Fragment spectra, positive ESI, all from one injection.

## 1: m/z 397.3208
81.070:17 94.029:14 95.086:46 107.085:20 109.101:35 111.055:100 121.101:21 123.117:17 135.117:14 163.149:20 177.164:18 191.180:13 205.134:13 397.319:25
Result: Candidate ion formulas, none certain: C26H41N2O+ (score 0.87, explains 100%). Top candidate: [M+H]+ of C26H40N2O. Under C26H41N2O+: assigned ions: 205.134 C12H17N2O+, 191.180 C14H23+, 177.164 C13H21+, 163.149 C12H19+, 135.117 C10H15+, 123.117 C9H15+, 121.101 C9H13+, 111.055 C5H7N2O+, 109.101 C8H13+, 107.085 C8H11+, 95.086 C7H11+, 94.029 C5H4NO+, 81.070 C6H9+. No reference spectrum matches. Eluted at 457 s.

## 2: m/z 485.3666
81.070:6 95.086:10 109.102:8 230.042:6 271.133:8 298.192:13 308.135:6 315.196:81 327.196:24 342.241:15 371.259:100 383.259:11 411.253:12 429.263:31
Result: Low-mass fragments fit 109.102 C8H13+, 95.086 C7H11+, 81.070 C6H9+. Formula: undetermined. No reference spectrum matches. Eluted at 463 s.

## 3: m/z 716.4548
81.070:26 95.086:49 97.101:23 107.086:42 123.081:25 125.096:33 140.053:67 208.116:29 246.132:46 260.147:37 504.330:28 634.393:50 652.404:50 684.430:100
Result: Mass differences fit CH4O to 684.430. Low-mass fragments fit 125.096 C8H13O+, 123.081 C8H11O+, 107.086 C8H11+, 97.101 C7H13+, 95.086 C7H11+, 81.070 C6H9+. Formula: undetermined. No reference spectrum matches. Eluted at 486 s.

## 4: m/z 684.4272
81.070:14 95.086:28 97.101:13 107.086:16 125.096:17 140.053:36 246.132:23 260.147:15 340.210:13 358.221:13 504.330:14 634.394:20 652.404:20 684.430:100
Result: Low-mass fragments fit 125.096 C8H13O+, 107.086 C8H11+, 97.101 C7H13+, 95.086 C7H11+, 81.070 C6H9+. Formula: undetermined. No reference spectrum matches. Eluted at 487 s.

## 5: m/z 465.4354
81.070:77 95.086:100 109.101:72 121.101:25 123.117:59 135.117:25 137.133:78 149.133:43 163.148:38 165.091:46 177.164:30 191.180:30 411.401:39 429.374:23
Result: Low-mass fragments fit 163.148 C12H19+, 149.133 C11H17+, 137.133 C10H17+, 135.117 C10H15+, 123.117 C9H15+, 121.101 C9H13+, 109.101 C8H13+, 95.086 C7H11+, 81.070 C6H9+. Formula: undetermined. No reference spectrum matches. Eluted at 493 s.

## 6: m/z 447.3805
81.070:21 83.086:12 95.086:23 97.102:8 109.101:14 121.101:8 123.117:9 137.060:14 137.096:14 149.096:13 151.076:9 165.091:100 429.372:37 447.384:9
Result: Low-mass fragments fit 151.076 C9H11O2+, 137.096 C9H13O+, 123.117 C9H15+, 121.101 C9H13+, 109.101 C8H13+, 97.102 C7H13+, 95.086 C7H11+, 83.086 C6H11+, 81.070 C6H9+. Formula: undetermined. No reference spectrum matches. Eluted at 494 s.

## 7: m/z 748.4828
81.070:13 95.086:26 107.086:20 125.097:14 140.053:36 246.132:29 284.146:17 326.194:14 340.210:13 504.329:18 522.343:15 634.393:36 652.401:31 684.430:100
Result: Low-mass fragments fit 125.097 C8H13O+, 107.086 C8H11+, 95.086 C7H11+, 81.070 C6H9+. Formula: undetermined. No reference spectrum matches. Eluted at 495 s.

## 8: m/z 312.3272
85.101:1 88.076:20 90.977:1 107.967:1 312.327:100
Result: Tentative composition C20H42NO+. Confidence 0.74. Eluted at 503 s.
Annotated peaks: 88.076 C4H10NO+ | 312.327 C20H42NO+ (precursor)
Chance of each structure for C20H41NO [M+H]+: 4-hexadecylmorpholine, CCCCCCCCCCCCCCCCN1CCOCC1, p=6% | N-hexadecylbutanamide, CCCCCCCCCCCCCCCCNC(=O)CCC, p=4% | other, p=90%

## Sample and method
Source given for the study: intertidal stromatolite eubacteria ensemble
Instrument: Q Exactive
Preparation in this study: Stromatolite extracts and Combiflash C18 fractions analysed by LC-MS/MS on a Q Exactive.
Setting: intertidal pool
Dataset: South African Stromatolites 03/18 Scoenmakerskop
